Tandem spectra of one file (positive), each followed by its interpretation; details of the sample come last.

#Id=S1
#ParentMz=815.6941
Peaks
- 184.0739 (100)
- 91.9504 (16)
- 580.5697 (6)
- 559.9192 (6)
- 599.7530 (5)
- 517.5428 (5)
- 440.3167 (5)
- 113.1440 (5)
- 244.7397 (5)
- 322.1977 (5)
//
Fragment formulas: 580.5697 C37H74NO3+, 184.0739 C5H15NO4P+. Ion C47H96N2O6P+, likely [M+H]+ of C47H95N2O6P; structure open. It comes off at 19.4 min. Collision energy 27.5.

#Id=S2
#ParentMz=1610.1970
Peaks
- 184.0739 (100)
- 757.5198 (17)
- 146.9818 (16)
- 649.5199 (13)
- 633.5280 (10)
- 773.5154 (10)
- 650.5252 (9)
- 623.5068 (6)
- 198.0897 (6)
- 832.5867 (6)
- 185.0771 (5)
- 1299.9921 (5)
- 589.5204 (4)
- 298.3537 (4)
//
Probably PC O-38:5, C46H84NO7P, as [2M+Na]+. Another ion of the same compound would help confirm this. It comes off at 10.2 min. Collision energy 27.5.

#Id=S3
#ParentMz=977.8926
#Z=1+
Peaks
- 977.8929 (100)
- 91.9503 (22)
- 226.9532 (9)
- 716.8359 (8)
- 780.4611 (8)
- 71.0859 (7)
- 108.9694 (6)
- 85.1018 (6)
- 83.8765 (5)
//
Low-mass fragments fit 85.1018 C6H13+, 71.0859 C5H11+. No confident formula. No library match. It comes off at 22.5 min. Collision energy 27.5.

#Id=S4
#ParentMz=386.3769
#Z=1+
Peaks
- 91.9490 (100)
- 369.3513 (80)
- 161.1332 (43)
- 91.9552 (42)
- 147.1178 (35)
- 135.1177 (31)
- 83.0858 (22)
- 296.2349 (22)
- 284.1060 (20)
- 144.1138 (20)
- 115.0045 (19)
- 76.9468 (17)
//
Precursor loses NH3 to 369.3513. Ion formula probably C27H48N+. Another ion of the same compound would help confirm this. It comes off at 21.9 min. Collision energy 27.5.

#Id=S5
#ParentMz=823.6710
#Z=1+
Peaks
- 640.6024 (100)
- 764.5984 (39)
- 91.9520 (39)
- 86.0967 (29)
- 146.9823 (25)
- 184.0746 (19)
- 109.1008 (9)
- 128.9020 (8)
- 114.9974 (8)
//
Precursor loses C3H9N to 764.5984. Ion C46H93N2NaO6P+, likely [M+Na]+ of C46H93N2O6P; structure open. Class: Sphingolipids. This scan alone may not settle the call. It comes off at 15.7 min. Collision energy 27.5.

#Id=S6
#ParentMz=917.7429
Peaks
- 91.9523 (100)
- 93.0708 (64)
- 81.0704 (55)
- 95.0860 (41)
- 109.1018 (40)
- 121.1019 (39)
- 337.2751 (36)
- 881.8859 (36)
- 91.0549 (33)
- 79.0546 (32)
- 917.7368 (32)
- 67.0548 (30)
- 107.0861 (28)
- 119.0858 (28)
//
The ion is C59H98NO6+. What was isolated is the M+1 isotope of that ion. It comes off at 19.1 min. Collision energy 27.5.

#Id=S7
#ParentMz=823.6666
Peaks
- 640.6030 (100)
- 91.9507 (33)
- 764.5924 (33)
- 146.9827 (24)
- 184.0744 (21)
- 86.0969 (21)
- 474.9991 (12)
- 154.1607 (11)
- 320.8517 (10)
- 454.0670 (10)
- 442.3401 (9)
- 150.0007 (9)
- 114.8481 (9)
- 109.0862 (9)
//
Precursor loses C3H9N to 764.5924. Tentatively the lipid SM 41:1;O2 (C46H93N2O6P, [M+Na]+). This scan alone may not settle the call. It comes off at 16.5 min. Collision energy 27.5.

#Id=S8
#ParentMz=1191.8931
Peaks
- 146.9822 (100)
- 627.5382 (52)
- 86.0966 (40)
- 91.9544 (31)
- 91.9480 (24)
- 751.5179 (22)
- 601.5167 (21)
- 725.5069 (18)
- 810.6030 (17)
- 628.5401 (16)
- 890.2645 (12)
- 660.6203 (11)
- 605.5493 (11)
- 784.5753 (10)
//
Low-mass fragments fit 86.0966 C5H12N+. No confident formula. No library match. It comes off at 12.9 min. Collision energy 27.5.

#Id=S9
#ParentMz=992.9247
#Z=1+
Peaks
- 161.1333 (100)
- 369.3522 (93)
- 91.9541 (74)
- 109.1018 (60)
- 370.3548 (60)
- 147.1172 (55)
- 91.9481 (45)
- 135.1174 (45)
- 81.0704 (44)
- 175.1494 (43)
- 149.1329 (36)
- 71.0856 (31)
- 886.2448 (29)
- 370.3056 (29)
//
Low-mass fragments fit 161.1333 C12H17+, 149.1329 C11H17+, 147.1172 C11H15+, 135.1174 C10H15+, 109.1018 C8H13+, 81.0704 C6H9+, 71.0856 C5H11+. No confident formula. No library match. It comes off at 21.6 min. Collision energy 27.5.

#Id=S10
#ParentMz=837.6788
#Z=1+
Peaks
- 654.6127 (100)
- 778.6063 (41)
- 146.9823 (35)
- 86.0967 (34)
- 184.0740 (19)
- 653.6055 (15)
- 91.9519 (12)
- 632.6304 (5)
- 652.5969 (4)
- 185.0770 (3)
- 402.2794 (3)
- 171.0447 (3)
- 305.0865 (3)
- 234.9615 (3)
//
Precursor loses C3H9N to 778.6063. Low-mass fragments fit 86.0967 C5H12N+. No confident formula. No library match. It comes off at 15.6 min. Collision energy 27.5.

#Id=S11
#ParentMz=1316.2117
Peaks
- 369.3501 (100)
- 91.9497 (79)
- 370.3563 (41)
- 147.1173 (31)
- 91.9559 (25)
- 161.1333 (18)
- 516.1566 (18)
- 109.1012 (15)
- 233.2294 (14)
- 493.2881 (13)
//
Low-mass fragments fit 161.1333 C12H17+, 147.1173 C11H15+, 109.1012 C8H13+. No confident formula. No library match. It comes off at 22.1 min. Collision energy 27.5.

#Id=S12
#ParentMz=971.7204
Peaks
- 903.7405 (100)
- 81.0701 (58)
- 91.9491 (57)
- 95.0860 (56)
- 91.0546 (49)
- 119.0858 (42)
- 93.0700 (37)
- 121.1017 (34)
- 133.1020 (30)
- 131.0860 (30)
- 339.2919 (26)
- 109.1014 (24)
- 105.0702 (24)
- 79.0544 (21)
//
Low-mass fragments fit 133.1020 C10H13+, 131.0860 C10H11+, 121.1017 C9H13+, 119.0858 C9H11+, 95.0860 C7H11+, 93.0700 C7H9+, 91.0546 C7H7+, 81.0701 C6H9+. No confident formula. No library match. The spectrum may be mixed. It comes off at 20.2 min. Collision energy 27.5.

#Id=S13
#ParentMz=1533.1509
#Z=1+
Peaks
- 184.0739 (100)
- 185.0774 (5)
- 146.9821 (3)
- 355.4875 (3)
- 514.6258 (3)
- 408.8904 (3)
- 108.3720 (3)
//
[2M+NH4]+ of PC 34:2, C42H80NO8P. Another ion of the same compound would help confirm this. It comes off at 9.8 min. Collision energy 27.5.

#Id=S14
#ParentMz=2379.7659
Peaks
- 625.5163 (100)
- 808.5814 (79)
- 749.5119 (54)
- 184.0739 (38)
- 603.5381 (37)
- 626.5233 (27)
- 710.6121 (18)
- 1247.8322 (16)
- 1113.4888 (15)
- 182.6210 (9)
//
Reads as multiply charged ion. Another ion of the same compound would help confirm this. It comes off at 11.4 min. Collision energy 27.5.

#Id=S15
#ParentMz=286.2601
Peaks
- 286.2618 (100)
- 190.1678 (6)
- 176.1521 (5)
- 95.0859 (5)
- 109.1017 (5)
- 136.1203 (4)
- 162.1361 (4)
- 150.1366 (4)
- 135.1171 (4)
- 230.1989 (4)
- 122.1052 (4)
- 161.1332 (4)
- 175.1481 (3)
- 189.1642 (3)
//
Precursor loses C4H8 to 230.1989. Ion formula probably C21H33+. What was isolated is the M+1 isotope of that ion. It comes off at 21.5 min. Collision energy 27.5.

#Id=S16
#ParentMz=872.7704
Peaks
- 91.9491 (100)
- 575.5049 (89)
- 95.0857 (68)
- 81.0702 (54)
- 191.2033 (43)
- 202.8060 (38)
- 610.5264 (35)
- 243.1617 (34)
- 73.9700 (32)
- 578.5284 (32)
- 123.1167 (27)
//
Ion formula probably C55H102NO6+. Class: Glycerolipids. It comes off at 21.5 min. Collision energy 27.5.

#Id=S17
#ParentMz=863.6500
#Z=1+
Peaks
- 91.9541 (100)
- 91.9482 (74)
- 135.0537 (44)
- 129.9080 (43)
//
Ion formula probably C53H92KO6+. Another ion of the same compound would help confirm this. Much of the strong signal is not assigned to this ion. It comes off at 19.6 min. Collision energy 27.5.

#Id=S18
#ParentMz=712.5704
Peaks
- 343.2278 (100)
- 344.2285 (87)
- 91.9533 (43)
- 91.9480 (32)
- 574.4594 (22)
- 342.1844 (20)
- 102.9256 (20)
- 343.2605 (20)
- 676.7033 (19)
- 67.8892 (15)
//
Ion formula probably C47H76NaO3+. What was isolated is the M+1 isotope of that ion. The spectrum may be mixed. It comes off at 19.0 min. Collision energy 27.5.

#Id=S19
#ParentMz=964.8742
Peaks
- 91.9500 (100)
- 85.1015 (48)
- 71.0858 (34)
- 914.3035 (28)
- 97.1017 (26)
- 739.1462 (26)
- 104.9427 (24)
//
Low-mass fragments fit 97.1017 C7H13+, 85.1015 C6H13+, 71.0858 C5H11+. No confident formula. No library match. It comes off at 21.8 min. Collision energy 27.5.

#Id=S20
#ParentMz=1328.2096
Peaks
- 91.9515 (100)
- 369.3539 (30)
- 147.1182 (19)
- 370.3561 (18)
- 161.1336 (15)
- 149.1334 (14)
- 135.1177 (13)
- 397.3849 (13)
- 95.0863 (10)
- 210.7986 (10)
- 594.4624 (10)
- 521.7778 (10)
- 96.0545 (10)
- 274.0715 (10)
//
Low-mass fragments fit 161.1336 C12H17+, 149.1334 C11H17+, 147.1182 C11H15+, 135.1177 C10H15+, 95.0863 C7H11+. No confident formula. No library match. It comes off at 21.7 min. Collision energy 27.5.

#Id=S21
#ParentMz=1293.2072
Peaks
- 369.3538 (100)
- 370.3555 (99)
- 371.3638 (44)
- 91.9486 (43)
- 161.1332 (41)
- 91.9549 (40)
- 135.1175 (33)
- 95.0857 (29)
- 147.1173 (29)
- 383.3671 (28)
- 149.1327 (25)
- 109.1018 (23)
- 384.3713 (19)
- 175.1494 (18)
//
Low-mass fragments fit 161.1332 C12H17+, 149.1327 C11H17+, 147.1173 C11H15+, 135.1175 C10H15+, 109.1018 C8H13+, 95.0857 C7H11+. No confident formula. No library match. It comes off at 21.7 min. Collision energy 27.5.

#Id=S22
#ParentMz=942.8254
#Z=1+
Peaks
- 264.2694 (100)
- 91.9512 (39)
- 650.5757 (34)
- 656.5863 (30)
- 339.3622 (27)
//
Ion formula probably C60H110NO6+. What was isolated is the M+2 isotope of that ion. It comes off at 20.9 min. Collision energy 27.5.

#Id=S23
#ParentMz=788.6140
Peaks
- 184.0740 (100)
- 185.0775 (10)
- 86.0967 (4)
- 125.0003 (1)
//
Ion C44H87NO8P+, likely [M+H]+ of C44H86NO8P; structure open. Class: Glycerophospholipids. This scan alone may not settle the call. The spectrum may be mixed. It comes off at 14.9 min. Collision energy 27.5.

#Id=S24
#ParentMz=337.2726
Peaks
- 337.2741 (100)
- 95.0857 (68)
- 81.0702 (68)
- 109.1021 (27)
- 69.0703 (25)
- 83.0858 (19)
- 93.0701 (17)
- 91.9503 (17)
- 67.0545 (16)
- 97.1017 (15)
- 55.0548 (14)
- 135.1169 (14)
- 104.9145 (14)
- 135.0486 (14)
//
Tentatively the lipid MG 18:2 (C21H38O4, [M+H-H2O]+). It comes off at 20.2 min. Collision energy 27.5.

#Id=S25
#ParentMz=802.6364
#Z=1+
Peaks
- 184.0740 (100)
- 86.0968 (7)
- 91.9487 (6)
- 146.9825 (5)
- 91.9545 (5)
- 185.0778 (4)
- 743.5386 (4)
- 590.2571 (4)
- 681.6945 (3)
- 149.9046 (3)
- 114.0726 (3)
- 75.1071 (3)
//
Ion C45H89NO8P+, likely [M+H]+ of C45H88NO8P; structure open. Class: Glycerophospholipids. This scan alone may not settle the call. It comes off at 13.5 min. Collision energy 27.5.

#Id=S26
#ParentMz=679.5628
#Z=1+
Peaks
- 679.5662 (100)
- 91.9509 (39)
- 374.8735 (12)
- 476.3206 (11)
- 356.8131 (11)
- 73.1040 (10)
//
Reads as inorganic or metal-containing ion. It comes off at 17.0 min. Collision energy 27.5.

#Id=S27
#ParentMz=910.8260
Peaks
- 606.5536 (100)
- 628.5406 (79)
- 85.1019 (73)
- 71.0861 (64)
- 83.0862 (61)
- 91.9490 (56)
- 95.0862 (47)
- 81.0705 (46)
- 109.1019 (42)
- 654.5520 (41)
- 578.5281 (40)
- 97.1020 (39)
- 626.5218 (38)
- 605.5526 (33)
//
Ion formula probably C59H108NO5+. Another ion of the same compound would help confirm this. It comes off at 21.3 min. Collision energy 27.5.

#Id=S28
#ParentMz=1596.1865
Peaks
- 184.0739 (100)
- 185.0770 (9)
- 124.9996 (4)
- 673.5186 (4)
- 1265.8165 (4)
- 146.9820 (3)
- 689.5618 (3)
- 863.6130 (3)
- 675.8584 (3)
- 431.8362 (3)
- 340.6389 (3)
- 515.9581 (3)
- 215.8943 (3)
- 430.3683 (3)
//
Ion formula probably C90H169N2O16P2+. It comes off at 10.3 min. Collision energy 27.5.

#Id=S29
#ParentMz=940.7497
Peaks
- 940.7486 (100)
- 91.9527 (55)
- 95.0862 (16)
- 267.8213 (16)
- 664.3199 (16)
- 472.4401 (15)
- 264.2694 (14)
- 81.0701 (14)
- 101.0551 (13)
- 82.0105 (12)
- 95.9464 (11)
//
Low-mass fragments fit 95.0862 C7H11+, 81.0701 C6H9+. No confident formula. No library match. The spectrum may be mixed. It comes off at 20.1 min. Collision energy 27.5.

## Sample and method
Species: Mus musculus
MS platform: Thermo Q Exactive Orbitrap
This injection: medium: high-fat diet; treatment: dimethyl fumarate; material: blood plasma; chromatography: Reversed phase; Thermo Acclaim C30 (150 x 2.1mm,3um); diet: HFD; sample source: Plasma
Study: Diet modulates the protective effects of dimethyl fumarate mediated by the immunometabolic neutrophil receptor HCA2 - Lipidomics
